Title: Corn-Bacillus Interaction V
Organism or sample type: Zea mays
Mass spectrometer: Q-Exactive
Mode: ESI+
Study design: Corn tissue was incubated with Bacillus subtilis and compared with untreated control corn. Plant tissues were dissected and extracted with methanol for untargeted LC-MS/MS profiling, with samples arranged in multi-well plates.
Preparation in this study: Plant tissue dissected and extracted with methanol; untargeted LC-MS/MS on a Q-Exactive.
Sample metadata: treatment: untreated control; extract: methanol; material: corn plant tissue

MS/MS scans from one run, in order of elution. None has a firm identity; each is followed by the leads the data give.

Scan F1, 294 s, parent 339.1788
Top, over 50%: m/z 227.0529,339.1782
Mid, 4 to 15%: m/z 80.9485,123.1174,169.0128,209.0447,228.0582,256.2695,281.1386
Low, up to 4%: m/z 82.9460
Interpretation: Tentative composition C16H28NaO6+. This scan alone may not settle the call.
Annotated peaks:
123.1174 C9H15+
227.0529 C8H12NaO6+
339.1782 precursor

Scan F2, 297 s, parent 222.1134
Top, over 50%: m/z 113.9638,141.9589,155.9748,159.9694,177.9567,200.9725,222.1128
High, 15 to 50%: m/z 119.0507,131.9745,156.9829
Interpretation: Tentative composition C12H16NO3+. This spectrum alone may not be enough to confirm it. Some main peaks are unassigned, so the spectrum may be mixed.

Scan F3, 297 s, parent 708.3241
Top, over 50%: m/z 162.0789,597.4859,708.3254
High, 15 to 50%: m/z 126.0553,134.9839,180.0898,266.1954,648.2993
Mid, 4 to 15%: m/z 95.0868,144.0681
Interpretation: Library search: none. No confident formula.

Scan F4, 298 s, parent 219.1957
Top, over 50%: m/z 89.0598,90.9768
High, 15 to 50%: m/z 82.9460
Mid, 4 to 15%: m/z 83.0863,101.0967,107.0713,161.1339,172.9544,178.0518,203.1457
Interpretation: Tentative composition C12H27O3+. Some main peaks are unassigned, so the spectrum may be mixed.

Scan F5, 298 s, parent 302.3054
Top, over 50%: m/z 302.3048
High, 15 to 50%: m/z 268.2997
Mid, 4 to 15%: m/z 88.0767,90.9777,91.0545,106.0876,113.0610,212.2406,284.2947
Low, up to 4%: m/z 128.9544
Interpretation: Composition C18H40NO2+; not identified further. This scan alone may not settle the call.

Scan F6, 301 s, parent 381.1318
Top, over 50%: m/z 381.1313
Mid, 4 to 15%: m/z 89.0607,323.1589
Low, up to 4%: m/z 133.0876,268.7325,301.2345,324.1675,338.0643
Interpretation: Tentative composition C20H22NaO6+. This scan alone may not settle the call.

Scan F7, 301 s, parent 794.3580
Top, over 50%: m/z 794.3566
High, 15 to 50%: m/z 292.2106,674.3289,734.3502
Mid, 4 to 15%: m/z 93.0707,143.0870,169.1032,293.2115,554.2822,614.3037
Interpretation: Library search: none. No confident formula.

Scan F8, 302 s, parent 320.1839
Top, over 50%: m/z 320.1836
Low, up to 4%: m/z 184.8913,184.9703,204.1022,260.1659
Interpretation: Tentative composition C16H27NNaO4+. This scan alone may not settle the call.

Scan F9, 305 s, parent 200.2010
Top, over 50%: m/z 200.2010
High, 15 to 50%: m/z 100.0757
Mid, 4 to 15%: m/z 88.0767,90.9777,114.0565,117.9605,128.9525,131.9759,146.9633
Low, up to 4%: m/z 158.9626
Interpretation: C12H26NO+; most likely C12H25NO as [M+H]+. No structure assigned.

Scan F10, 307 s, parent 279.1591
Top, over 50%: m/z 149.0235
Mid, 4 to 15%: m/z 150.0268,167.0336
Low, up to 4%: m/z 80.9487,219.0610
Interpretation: [M+H]+ of C16H22O4; best candidate, uncertain: MEHP, CCCCC(CC)COC(=O)c1ccccc1C(=O)O. Likely class: Benzene and substituted derivatives.
Annotated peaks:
149.0235 C8H5O3+
167.0336 C8H7O4+
Structure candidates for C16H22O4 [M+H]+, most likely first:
MEHP, CCCCC(CC)COC(=O)c1ccccc1C(=O)O 0.64
Octyl hydrogen phthalate, CCCCCCCCOC(=O)c1ccccc1C(=O)O 0.04
something else 0.32

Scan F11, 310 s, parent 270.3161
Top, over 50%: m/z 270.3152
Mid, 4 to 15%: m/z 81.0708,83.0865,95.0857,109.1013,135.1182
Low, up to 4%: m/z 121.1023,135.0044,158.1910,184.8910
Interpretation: Composition C18H40N+; not identified further.

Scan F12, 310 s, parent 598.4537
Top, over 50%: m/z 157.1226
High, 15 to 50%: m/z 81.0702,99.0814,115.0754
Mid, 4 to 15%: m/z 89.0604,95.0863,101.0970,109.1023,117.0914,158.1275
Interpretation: C30H64NO10+; most likely C30H60O10 as [M+NH4]+. No structure assigned. Likely class: Organooxygen compounds.
Annotated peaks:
81.0702 C6H9+
89.0604 C4H9O2+
95.0863 C7H11+
99.0814 C6H11O+
101.0970 C6H13O+
115.0754 C6H11O2+
117.0914 C6H13O2+
157.1226 C9H17O2+
Structure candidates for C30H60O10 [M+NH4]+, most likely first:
C=CCOCC(C)OCC(C)OCC(C)OCC(C)OCC(C)OCC(C)OCC(C)OCC(C)OCC(C)O (in silico) 0.16
C=CCOC(C)COC(C)COC(C)COC(C)COC(C)COC(C)COC(C)COC(C)COC(C)CO (in silico) 0.04
1,5,9,13,17,21,25,29,33,37-decaoxacyclotetracontane, C1COCCCOCCCOCCCOCCCOCCCOCCCOCCCOCCCOCCCOC1 0.03
something else 0.77

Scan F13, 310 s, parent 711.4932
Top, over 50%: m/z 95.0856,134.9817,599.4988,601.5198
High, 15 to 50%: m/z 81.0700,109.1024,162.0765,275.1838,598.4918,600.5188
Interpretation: C38H73NaO8P+; most likely C38H73O8P as [M+Na]+. No structure assigned. Likely class: Glycerophospholipids.
Annotated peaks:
81.0700 C6H9+
95.0856 C7H11+
134.9817 CH5NaO4P+
599.4988 C37H68NaO4+
601.5198 C37H70NaO4+

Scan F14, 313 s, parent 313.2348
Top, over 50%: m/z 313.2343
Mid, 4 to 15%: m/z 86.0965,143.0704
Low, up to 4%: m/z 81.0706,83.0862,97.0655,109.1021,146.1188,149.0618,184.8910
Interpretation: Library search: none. No confident formula.

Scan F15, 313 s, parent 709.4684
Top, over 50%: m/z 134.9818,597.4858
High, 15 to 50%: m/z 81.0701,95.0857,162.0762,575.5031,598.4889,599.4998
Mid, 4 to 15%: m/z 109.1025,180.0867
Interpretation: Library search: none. No confident formula.

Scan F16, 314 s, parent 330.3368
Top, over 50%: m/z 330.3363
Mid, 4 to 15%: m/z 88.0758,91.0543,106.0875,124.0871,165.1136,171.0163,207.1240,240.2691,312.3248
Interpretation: Composition C20H44NO2+; not identified further. This scan alone may not settle the call.

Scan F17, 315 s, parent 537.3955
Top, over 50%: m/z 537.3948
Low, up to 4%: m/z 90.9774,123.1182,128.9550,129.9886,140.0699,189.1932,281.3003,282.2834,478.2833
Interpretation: Tentative composition C35H53O4+. This scan alone may not settle the call.

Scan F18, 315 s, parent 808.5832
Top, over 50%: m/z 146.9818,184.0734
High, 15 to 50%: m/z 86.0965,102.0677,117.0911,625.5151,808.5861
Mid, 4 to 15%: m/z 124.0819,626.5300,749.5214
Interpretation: C46H83NO8P+; most likely C46H82NO8P as [M+H]+. No structure assigned. Likely class: Glycerophospholipids.
Annotated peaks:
86.0965 C5H12N+
117.0911 C6H13O2+
184.0734 C5H15NO4P+
808.5861 precursor

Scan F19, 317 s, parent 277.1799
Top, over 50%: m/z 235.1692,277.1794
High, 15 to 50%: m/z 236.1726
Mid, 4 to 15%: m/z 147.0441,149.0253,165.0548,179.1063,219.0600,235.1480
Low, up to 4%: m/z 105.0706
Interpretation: C17H25O3+; most likely C17H24O3 as [M+H]+. No structure assigned.
Annotated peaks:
147.0441 C9H7O2+
165.0548 C9H9O3+
179.1063 C11H15O2+ (loss of C6H10O)
235.1692 C15H23O2+ (loss of C2H2O)
277.1794 precursor
Structure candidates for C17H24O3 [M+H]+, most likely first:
(2,6-ditert-butyl-4-formylphenyl) acetate, CC(=O)Oc1c(C(C)(C)C)cc(C=O)cc1C(C)(C)C 0.17
(2,4-ditert-butyl-6-formylphenyl) acetate, CC(=O)Oc1c(C=O)cc(C(C)(C)C)cc1C(C)(C)C 0.03
something else 0.80

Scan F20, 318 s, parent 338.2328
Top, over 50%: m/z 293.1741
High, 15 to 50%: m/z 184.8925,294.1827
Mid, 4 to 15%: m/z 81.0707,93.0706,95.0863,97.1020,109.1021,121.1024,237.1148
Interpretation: Tentative composition C19H32NO4+. This ion alone may not settle the call.
Annotated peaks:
81.0707 C6H9+
93.0706 C7H9+
95.0863 C7H11+
97.1020 C7H13+
109.1021 C8H13+
293.1741 C17H25O4+ (loss of C2H7N)
294.1827 C17H26O4+•

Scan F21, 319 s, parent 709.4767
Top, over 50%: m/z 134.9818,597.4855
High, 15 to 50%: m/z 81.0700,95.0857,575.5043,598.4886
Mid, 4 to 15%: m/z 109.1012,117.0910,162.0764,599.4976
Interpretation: Tentatively CCCCCC=CCC=CCCCCCCCCCC(=O)OC(COC(=O)CCCCCCCCCCCCC)COP(=O)(O)OC or a related isomer (C38H71O8P, [M+Na]+). Likely class: Glycerophospholipids.
Annotated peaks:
81.0700 C6H9+
95.0857 C7H11+
109.1012 C8H13+
117.0910 C6H13O2+
134.9818 CH5NaO4P+
Structure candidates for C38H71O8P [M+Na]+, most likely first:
CCCCCC=CCC=CCCCCCCCC(=O)OC(COC(=O)CCCCCCCCCCCCCCC)COP(=O)(O)OC 0.21
CCCC=CCC=CCCCCCCCC(=O)OC(COC(=O)CCCCCCCCCCCCCCCCC)COP(=O)(O)OC 0.04
CCCCCC=CCC=CCCCCCCCCCC(=O)OC(COC(=O)CCCCCCCCCCCCC)COP(=O)(O)OC 0.03
CCCCCCC=CCC=CCCCCCCCC(=O)OC(COC(=O)CCCCCCCCCCCCCC)COP(=O)(O)OC 0.03
something else 0.69

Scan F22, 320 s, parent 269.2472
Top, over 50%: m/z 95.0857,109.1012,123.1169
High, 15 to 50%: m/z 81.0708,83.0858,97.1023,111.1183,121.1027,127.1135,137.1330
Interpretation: C17H33O2+; most likely C17H32O2 as [M+H]+. No structure assigned. This scan alone may not settle the call.
Annotated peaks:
81.0708 C6H9+
83.0858 C6H11+
95.0857 C7H11+
109.1012 C8H13+
123.1169 C9H15+
137.1330 C10H17+
Structure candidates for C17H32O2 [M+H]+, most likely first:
CC(O)CC1C(C)(O)CCC2C(C)(C)CCCC21C 0.15
something else 0.85

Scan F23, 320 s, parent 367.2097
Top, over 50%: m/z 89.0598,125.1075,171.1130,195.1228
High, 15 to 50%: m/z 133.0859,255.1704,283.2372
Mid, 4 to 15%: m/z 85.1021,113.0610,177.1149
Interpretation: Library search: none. No confident formula.

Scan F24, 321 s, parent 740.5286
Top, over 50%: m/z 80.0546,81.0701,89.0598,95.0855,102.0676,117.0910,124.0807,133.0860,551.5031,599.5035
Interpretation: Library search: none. No confident formula.

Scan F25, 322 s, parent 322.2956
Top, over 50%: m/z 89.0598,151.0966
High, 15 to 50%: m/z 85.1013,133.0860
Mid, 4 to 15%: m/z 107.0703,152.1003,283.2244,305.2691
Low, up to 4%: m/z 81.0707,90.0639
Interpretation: Tentatively 2-[2-(2-undecoxyethoxy)ethoxy]ethanol, CCCCCCCCCCCOCCOCCOCCO or a related isomer (C17H36O4, [M+NH4]+). Likely class: Organooxygen compounds.
Annotated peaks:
85.1013 C6H13+
107.0703 C4H11O3+
151.0966 C6H15O4+
305.2691 C17H37O4+ (loss of NH3)
Structure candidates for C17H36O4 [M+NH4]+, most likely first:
2-[2-(2-undecoxyethoxy)ethoxy]ethanol, CCCCCCCCCCCOCCOCCOCCO 0.69
2-[2-[2-(9-methyldecoxy)ethoxy]ethoxy]ethanol, CC(C)CCCCCCCCOCCOCCOCCO 0.07
something else 0.24

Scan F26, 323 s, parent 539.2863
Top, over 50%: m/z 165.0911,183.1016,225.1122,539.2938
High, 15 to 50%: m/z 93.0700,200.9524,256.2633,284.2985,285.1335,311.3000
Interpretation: C26H44NaO10+; most likely C26H44O10 as [M+Na]+. No structure assigned. This scan alone may not settle the call.
Annotated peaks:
93.0700 C7H9+
165.0911 C10H13O2+
183.1016 C10H15O3+
225.1122 C12H17O4+
285.1335 C14H21O6+

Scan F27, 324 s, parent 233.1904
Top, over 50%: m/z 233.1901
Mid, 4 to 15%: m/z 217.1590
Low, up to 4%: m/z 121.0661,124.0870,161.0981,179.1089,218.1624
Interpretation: C16H25O+; most likely C16H24O as [M+H]+. No structure assigned.
Annotated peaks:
217.1590 C15H21O+ (loss of CH4)
233.1901 precursor
Structure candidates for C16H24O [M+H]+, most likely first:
1-(3,5-ditert-butylphenyl)ethanone, CC(=O)c1cc(C(C)(C)C)cc(C(C)(C)C)c1 0.11
p-Octylacetophenone, CCCCCCCCc1ccc(C(C)=O)cc1 0.04
something else 0.85

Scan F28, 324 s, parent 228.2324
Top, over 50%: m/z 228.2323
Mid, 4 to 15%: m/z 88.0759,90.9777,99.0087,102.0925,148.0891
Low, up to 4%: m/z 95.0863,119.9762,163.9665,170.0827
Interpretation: C14H30NO+; most likely C14H29NO as [M+H]+. No structure assigned.

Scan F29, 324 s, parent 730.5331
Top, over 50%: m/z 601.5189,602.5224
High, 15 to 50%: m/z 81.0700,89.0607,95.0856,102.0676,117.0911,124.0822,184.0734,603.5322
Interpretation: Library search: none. No confident formula.

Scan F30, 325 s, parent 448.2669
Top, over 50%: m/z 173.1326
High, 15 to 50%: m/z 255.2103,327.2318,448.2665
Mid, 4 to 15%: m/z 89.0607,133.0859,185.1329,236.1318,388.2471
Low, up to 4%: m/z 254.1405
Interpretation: Tentative composition C23H39NNaO6+. This ion alone may not settle the call.
Annotated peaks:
173.1326 C13H17+
185.1329 C14H17+
255.2103 C19H27+
388.2471 C21H35NNaO4+ (loss of C2H4O2)
448.2665 precursor

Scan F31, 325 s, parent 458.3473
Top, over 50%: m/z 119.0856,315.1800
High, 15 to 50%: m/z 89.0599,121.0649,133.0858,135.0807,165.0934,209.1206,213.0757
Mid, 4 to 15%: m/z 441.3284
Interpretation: Tentatively CCCCCCCCCc1ccc(OCCOCCOCCOCCOCCO)cc1 or a related isomer (C25H44O6, [M+NH4]+).
Annotated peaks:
119.0856 C9H11+
121.0649 C8H9O+
135.0807 C9H11O+
209.1206 C15H15N+•
213.0757 C10H13O5+
315.1800 C16H27O6+
Structure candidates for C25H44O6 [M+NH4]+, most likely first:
CCCCCCC(C)(C)c1ccc(OCCOCCOCCOCCOCCO)cc1 0.28
CCCCCCCCCc1ccc(OCCOCCOCCOCCOCCO)cc1 0.14
something else 0.58

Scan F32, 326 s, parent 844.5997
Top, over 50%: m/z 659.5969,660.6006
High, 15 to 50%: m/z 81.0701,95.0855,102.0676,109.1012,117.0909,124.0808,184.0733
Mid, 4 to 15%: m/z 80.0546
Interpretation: C46H87NO10P+; most likely C46H86NO10P as [M+H]+. No structure assigned.
Annotated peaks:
81.0701 C6H9+
95.0855 C7H11+
109.1012 C8H13+
117.0909 C6H13O2+
184.0733 C5H15NO4P+
659.5969 C43H79O4+

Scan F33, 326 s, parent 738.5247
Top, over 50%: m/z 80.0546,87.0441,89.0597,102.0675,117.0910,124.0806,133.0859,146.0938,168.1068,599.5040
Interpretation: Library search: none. No confident formula.

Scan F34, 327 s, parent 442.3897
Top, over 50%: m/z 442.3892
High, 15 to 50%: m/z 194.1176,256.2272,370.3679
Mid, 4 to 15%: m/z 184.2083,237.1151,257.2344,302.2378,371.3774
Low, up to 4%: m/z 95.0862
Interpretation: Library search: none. Candidate ion formulas, none certain: C26H52NO4+ (score 0.83, explains 70%). Under C26H52NO4+: fragments: 370.3679 C23H48NO2+, 256.2272 C15H30NO2+, 194.1176 C11H16NO2+, 95.0862 C7H11+.
